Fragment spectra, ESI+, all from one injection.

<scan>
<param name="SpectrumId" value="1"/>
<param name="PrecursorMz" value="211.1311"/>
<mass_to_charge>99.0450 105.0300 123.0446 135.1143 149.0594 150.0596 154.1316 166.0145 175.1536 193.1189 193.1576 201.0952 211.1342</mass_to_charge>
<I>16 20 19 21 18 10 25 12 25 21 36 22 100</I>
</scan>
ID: Ion formula probably C12H19O3+. A better scan would help confirm this. Eluted at 238 s.

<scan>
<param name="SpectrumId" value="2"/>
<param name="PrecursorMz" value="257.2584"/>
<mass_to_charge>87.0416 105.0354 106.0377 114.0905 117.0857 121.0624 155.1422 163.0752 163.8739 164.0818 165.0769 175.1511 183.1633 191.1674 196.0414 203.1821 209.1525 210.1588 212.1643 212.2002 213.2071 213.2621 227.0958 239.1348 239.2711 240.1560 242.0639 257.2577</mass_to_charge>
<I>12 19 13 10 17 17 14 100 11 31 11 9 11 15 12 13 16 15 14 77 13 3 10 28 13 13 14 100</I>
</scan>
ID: Ion formula probably C15H33N2O+. A better scan would help confirm this. Some main peaks are unassigned, so the spectrum may be mixed. Eluted at 242 s.

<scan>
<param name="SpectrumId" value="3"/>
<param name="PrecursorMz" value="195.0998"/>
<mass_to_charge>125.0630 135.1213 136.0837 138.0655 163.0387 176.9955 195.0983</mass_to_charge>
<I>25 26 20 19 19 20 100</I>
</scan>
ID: Ion formula probably C9H16NaO3+. A better scan would help confirm this. Eluted at 225 s.

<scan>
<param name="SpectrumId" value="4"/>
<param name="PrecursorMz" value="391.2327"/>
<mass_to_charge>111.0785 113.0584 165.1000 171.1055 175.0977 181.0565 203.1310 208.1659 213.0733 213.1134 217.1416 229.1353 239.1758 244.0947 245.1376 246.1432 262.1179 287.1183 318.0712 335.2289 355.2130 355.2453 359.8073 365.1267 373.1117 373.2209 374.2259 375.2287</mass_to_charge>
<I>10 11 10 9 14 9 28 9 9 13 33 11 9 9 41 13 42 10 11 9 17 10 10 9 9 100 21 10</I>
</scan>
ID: Ion formula probably C19H35O8+. Eluted at 235 s.
Fragment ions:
373.2209 C19H33O7+ (H2O lost)
355.2130 C19H31O6+ (2 H2O lost)
245.1376 C12H21O5+
217.1416 C11H21O4+
213.1134 C11H17O4+
175.0977 C8H15O4+
113.0584 C6H9O2+

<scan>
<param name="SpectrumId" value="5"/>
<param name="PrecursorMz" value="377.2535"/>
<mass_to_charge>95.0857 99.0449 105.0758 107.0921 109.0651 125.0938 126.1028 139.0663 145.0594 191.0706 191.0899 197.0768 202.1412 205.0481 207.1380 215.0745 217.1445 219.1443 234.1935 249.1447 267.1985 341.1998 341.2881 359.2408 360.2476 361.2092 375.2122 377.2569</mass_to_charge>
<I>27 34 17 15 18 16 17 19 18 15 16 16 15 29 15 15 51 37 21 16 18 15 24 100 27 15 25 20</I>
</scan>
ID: Ion formula C19H37O7+; adduct and structure open. A better scan would help confirm this. Eluted at 240 s.

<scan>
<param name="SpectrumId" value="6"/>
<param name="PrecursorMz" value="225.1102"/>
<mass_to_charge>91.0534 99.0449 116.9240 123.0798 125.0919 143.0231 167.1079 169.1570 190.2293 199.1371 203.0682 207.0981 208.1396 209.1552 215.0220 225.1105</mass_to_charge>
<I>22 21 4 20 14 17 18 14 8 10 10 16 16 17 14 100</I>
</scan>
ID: Ion formula C10H18NaO4+; adduct and structure open. Another ion of the same compound would help confirm this. Eluted at 232 s.

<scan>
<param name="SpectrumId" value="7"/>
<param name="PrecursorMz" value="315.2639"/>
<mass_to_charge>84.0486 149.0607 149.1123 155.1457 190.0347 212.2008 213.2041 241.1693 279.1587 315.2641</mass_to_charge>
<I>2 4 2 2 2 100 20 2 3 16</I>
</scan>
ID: [M+H]+ of C17H34N2O3; best candidate, uncertain: 2-[3-(decanoylamino)propyl-dimethylazaniumyl]acetate, CCCCCCCCCC(=O)NCCC[N+](C)(C)CC(=O)[O-]. Estimated probability 0.52. Eluted at 241 s.
Fragment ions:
315.2641 C17H35N2O3+ precursor
212.2008 C13H26NO+
Candidates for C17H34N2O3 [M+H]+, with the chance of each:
2-[3-(decanoylamino)propyl-dimethylazaniumyl]acetate, CCCCCCCCCC(=O)NCCC[N+](C)(C)CC(=O)[O-] 0.52
something else 0.48

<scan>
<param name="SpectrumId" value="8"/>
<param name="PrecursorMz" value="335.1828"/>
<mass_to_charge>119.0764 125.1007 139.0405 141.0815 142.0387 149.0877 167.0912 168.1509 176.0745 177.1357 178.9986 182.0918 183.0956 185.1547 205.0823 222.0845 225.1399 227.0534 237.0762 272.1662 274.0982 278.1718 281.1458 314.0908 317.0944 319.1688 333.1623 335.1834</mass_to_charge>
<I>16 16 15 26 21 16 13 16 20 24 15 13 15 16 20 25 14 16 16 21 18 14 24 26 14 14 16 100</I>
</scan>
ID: Ion formula probably C17H28NaO5+. Another ion of the same compound would help confirm this. Eluted at 229 s.

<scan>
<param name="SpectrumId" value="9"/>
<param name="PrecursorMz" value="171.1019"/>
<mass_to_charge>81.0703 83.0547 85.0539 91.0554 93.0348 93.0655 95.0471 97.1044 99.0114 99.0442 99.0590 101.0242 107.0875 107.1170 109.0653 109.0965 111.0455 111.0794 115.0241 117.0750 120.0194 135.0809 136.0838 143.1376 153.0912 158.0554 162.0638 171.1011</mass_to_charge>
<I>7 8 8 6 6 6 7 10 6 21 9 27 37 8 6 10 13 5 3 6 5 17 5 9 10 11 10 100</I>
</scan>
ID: Ion formula probably C9H15O3+. Eluted at 244 s.

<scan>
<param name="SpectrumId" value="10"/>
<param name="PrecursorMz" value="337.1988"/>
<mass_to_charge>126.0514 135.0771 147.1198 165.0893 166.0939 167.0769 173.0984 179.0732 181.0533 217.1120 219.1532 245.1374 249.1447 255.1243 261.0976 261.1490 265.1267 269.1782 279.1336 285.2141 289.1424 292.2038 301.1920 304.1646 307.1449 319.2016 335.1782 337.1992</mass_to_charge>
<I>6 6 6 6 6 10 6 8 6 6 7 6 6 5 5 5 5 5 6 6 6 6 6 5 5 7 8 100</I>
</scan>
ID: Ion formula probably C15H25N6O3+. A better scan would help confirm this. Eluted at 239 s.

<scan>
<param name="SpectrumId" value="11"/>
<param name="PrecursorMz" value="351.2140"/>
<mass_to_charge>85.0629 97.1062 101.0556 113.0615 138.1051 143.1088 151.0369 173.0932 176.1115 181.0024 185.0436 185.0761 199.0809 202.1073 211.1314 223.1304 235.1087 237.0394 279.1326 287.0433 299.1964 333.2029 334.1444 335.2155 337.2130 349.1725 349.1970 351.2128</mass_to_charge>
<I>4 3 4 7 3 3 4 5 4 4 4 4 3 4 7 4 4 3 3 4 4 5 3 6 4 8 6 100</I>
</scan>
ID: Ion formula probably C20H31O5+. A better scan would help confirm this. Eluted at 228 s.

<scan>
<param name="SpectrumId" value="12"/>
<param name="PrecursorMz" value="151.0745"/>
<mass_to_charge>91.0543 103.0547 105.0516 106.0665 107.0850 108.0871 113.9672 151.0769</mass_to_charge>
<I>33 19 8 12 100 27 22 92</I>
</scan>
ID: C9H11O2+; most likely C9H10O2 as [M+H]+. No structure assigned. Estimated probability 0.86. Eluted at 236 s.
Fragment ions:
151.0769 C9H11O2+ precursor
107.0850 C8H11+ (CO2 lost)
103.0547 C8H7+ (CH4O2 lost)
91.0543 C7H7+ (C2H4O2 lost)
Candidates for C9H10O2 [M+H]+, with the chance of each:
3,4-Dimethylbenzoic acid, Cc1ccc(C(=O)O)cc1C 0.13
3,5-dimethylbenzoic acid, Cc1cc(C)cc(C(=O)O)c1 0.06
Methyl p-toluate, COC(=O)c1ccc(C)cc1 0.03
something else 0.78

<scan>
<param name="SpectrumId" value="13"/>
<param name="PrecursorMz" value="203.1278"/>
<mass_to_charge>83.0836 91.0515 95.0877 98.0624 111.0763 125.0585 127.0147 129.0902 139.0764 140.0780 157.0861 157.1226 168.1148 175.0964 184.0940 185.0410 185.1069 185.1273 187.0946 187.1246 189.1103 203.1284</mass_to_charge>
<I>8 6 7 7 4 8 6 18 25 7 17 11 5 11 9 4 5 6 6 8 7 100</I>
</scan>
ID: Ion formula probably C10H19O4+. Estimated probability 0.79. Eluted at 232 s.
Fragment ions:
203.1284 C10H19O4+ precursor
189.1103 C9H17O4+ (CH2 lost)
187.0946 C9H15O4+ (CH4 lost)
175.0964 C8H15O4+ (C2H4 lost)
157.1226 C9H17O2+ (CH2O2 lost)
157.0861 C8H13O3+ (C2H6O lost)
139.0764 C8H11O2+ (C2H8O2 lost)
129.0902 C7H13O2+ (C3H6O2 lost)
125.0585 C7H9O2+ (C3H10O2 lost)
Candidates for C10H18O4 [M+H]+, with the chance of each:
8-ethoxy-8-oxooctanoic acid, CCOC(=O)CCCCCCC(=O)O 0.11
3-ethoxycarbonyl-2-ethylpentanoic acid, CCOC(=O)C(CC)C(CC)C(=O)O 0.03
something else 0.86

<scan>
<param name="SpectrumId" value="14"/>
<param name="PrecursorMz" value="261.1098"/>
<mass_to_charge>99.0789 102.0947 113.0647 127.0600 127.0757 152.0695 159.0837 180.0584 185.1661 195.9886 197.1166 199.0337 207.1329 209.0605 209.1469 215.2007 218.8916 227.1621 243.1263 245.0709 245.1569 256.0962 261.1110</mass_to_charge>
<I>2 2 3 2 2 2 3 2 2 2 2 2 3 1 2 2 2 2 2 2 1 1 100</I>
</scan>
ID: Ion formula C13H18NaO4+; adduct and structure open. Another ion of the same compound would help confirm this. Eluted at 242 s.

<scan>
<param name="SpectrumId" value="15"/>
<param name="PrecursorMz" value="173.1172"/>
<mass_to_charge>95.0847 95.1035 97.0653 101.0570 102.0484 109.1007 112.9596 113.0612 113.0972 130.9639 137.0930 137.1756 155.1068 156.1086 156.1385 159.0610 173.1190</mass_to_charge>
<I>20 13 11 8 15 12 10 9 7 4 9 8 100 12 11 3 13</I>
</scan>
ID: C9H17O3+; most likely C9H16O3 as [M+H]+. No structure assigned. A better scan would help confirm this. Estimated probability 0.90. Eluted at 225 s.
Fragment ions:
173.1190 C9H17O3+ precursor
155.1068 C9H15O2+ (H2O lost)
113.0972 C7H13O+ (C2H4O2 lost)
113.0612 C6H9O2+ (C3H8O lost)
109.1007 C8H13+ (CH2O2 + H2O lost)
97.0653 C6H9O+ (C3H8O2 lost)
95.0847 C7H11+ (C2H6O3 lost)
Candidates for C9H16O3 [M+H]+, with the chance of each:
4-oxononanoic acid, CCCCCC(=O)CCC(=O)O 0.18
6-(2-hydroxybutyl)oxan-2-one, CCC(O)CC1CCCC(=O)O1 0.05
something else 0.77

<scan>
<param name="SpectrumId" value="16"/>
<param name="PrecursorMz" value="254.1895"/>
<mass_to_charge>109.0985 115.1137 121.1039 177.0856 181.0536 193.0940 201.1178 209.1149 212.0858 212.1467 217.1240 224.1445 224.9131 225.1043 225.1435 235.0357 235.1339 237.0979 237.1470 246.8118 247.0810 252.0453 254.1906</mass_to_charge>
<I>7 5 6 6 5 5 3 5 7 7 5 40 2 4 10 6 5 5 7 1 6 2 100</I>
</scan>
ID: Ion formula probably C18H24N+. A better scan would help confirm this. Eluted at 227 s.

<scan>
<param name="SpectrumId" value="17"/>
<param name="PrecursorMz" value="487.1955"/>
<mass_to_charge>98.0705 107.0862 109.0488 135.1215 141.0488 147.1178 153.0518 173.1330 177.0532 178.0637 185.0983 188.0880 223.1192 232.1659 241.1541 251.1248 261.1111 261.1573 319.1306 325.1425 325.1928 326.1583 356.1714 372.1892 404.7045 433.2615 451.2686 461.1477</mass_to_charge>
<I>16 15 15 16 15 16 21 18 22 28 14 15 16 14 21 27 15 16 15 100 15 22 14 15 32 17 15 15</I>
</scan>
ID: Mass differences fit C6H10O5 to 325.1425. Low-mass fragments fit 107.0862 C8H11+. Eluted at 243 s.

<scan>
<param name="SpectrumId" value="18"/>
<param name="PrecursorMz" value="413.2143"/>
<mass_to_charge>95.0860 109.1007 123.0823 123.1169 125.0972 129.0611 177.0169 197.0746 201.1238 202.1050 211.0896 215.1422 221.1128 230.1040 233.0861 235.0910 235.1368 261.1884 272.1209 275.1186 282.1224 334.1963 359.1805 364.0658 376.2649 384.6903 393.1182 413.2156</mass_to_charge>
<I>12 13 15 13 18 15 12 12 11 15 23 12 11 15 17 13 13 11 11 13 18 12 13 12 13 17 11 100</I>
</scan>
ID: Ion formula C19H34NaO8+; adduct and structure open. Another ion of the same compound would help confirm this. Eluted at 235 s.

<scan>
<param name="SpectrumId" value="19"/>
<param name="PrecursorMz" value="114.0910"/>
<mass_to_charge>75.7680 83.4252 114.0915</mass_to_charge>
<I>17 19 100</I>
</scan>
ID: Ion formula C6H12NO+; adduct and structure open. A better scan would help confirm this. Eluted at 240 s.

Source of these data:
Species: Homo sapiens
MS platform: maXis
Preparation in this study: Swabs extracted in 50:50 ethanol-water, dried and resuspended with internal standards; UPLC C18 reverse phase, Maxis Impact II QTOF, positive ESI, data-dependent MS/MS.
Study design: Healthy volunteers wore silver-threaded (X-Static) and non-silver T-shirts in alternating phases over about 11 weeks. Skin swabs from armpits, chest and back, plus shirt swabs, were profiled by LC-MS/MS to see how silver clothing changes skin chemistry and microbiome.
Sample: clinical group: healthy; material: skin swab, lower back; method: reverse phase C18, positive ESI, Maxis Impact II; time: Week 9
Project: Lululemon clothes study
Accession: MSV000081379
